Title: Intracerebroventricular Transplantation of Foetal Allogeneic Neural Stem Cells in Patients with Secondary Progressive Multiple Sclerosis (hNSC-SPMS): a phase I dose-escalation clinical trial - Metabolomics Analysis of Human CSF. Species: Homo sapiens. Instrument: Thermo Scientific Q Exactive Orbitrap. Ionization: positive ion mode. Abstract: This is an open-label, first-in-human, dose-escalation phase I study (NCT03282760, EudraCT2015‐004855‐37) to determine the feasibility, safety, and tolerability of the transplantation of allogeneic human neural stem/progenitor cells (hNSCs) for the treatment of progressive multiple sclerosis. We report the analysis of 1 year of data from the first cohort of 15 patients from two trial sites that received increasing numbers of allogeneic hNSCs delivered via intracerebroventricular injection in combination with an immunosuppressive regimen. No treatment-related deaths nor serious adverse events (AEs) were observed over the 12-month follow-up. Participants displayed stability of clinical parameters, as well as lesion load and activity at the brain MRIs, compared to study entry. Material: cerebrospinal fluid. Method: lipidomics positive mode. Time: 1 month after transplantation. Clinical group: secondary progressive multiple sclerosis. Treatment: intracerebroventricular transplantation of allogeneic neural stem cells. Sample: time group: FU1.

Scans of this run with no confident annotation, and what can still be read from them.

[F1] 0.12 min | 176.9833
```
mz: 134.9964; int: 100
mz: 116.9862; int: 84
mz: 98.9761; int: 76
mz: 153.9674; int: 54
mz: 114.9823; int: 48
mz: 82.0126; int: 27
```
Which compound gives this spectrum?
Reads as inorganic or metal-containing ion. (p = 0.80) The spectrum may be mixed.

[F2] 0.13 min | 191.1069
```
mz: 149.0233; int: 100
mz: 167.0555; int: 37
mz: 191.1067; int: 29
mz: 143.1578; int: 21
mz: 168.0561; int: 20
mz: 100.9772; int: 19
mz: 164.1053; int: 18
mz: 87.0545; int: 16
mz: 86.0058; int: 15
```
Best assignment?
Composition C12H15O2+; not identified further. Another ion of the same compound would help confirm this. Much of the strong signal is not assigned to this ion. The spectrum may be mixed.

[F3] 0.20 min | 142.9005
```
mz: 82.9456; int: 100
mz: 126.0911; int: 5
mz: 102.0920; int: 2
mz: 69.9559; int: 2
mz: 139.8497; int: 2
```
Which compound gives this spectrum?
Reads as inorganic or metal-containing ion. (p = 0.65)

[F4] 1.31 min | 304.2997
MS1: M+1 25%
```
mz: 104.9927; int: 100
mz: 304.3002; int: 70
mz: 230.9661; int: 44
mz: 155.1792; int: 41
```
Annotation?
Tentative composition C21H38N+. Much of the strong signal is not assigned to this ion.

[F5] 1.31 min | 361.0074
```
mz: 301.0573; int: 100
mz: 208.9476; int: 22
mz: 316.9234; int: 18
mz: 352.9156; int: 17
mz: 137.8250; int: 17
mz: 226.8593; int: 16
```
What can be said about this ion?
Reads as inorganic or metal-containing ion. (p = 0.65) The spectrum may be mixed.

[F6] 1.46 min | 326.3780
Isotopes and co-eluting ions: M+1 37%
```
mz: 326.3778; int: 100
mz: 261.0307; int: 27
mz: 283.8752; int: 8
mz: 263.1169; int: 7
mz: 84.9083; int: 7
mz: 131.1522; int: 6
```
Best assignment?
Tentative composition C22H48N+.

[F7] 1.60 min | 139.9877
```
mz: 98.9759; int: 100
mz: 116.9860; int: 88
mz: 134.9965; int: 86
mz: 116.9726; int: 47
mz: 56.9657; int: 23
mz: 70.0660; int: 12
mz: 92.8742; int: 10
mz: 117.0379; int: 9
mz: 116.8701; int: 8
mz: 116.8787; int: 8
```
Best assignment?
Reads as inorganic or metal-containing ion. (p = 0.80)

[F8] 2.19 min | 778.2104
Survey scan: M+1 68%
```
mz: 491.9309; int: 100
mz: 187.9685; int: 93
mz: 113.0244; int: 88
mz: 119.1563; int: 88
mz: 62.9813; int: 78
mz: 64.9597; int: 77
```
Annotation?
Reads as siloxane background ion. A better scan would help confirm this. (p = 0.93)

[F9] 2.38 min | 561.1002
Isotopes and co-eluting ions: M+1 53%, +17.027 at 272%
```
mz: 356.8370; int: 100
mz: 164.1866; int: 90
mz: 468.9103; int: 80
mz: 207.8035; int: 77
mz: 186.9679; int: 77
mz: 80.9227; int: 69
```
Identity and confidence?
Reads as inorganic or metal-containing ion. (p = 0.65)

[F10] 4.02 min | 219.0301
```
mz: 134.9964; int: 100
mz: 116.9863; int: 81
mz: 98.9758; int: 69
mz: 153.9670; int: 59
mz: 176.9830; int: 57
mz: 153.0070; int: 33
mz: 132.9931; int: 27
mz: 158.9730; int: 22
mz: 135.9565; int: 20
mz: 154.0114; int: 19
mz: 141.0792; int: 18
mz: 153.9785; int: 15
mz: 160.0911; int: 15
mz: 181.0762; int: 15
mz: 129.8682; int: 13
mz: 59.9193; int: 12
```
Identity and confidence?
Reads as inorganic or metal-containing ion. (p = 0.80) The spectrum may be mixed.
